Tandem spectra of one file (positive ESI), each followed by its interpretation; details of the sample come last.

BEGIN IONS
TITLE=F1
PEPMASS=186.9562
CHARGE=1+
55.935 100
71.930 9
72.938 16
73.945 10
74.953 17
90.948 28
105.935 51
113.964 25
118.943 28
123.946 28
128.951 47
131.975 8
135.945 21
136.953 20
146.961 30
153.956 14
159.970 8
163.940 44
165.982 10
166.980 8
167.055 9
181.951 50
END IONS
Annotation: Likely inorganic or metal-containing ion. Estimated probability 0.80. Retention time: 2.6 min.

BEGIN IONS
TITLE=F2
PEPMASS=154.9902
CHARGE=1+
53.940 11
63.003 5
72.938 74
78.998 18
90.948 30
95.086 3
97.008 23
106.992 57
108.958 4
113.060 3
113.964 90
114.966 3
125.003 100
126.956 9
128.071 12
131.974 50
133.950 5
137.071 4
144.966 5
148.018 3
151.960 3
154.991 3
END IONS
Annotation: Probably not a sample metabolite as such: iron adduct ion, FeC4H7N2O+. Estimated probability 0.90. Retention time: 2.6 min.

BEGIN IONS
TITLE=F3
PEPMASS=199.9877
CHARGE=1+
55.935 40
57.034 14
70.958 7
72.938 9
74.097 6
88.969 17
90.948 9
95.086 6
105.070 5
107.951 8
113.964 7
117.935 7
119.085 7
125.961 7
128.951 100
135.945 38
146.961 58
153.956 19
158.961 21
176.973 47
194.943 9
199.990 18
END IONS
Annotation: Likely inorganic or metal-containing ion. Estimated probability 0.80. Retention time: 2.6 min.

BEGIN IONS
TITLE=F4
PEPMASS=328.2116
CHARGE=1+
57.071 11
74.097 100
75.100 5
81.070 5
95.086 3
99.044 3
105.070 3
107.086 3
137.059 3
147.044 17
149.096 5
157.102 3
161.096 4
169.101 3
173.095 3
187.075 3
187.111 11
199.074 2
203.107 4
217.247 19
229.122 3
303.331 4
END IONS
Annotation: Tentative composition C17H30NO5+. Estimated probability 0.67. Retention time: 2.6 min.
Peak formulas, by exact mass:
147.044 = C9H7O2+
81.070 = C6H9+
57.071 = C4H9+

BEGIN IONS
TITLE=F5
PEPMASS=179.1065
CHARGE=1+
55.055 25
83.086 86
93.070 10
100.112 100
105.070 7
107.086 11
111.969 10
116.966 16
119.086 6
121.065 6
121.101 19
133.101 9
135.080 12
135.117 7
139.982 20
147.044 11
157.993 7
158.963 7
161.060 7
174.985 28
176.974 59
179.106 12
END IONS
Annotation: Composition C11H15O2+; not identified further. Some main peaks are unassigned, so the spectrum may be mixed. Retention time: 2.5 min.

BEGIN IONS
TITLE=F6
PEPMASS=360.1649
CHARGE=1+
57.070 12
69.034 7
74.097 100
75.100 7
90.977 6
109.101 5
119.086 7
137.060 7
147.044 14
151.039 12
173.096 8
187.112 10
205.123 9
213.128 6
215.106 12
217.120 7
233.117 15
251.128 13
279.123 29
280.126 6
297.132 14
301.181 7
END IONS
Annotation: Tentative composition C16H26NO8+. Estimated probability 0.86. Retention time: 2.6 min.
Peak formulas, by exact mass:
279.123 = C15H19O5+
251.128 = C14H19O4+
233.117 = C14H17O3+
215.106 = C14H15O2+
213.128 = C15H17O+
205.123 = C13H17O2+
187.112 = C13H15O+
173.096 = C12H13O+
151.039 = C8H7O3+
147.044 = C9H7O2+
137.060 = C8H9O2+
119.086 = C9H11+
109.101 = C8H13+
69.034 = C4H5O+
57.070 = C4H9+

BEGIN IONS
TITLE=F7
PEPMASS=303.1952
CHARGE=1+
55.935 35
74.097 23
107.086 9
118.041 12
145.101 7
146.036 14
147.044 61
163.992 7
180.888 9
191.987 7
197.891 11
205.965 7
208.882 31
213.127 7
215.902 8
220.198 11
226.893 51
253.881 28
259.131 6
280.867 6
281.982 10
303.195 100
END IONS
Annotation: Tentative composition C19H27O3+. This scan alone may not settle the call. Some main peaks are unassigned, so the spectrum may be mixed. Retention time: 2.5 min.

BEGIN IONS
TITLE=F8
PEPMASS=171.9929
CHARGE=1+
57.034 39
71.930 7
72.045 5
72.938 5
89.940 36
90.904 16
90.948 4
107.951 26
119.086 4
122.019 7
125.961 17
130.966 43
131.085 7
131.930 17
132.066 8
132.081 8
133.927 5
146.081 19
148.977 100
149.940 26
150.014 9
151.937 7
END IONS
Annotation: Probably not a sample metabolite as such: iron adduct ion, FeC4H8N2O2+. Estimated probability 0.94. Retention time: 2.6 min.

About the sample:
Source given for the study: environmental samples
Instrument: Q Exactive HF
Preparation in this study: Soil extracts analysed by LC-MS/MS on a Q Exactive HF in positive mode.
Method: positive mode LC-MS/MS, Q Exactive HF
Material: forest soil
Setting: forest
Title: Tuebingen Forest Soil Meta-Metabolome
Keywords: Soil, Meta-Metabolome
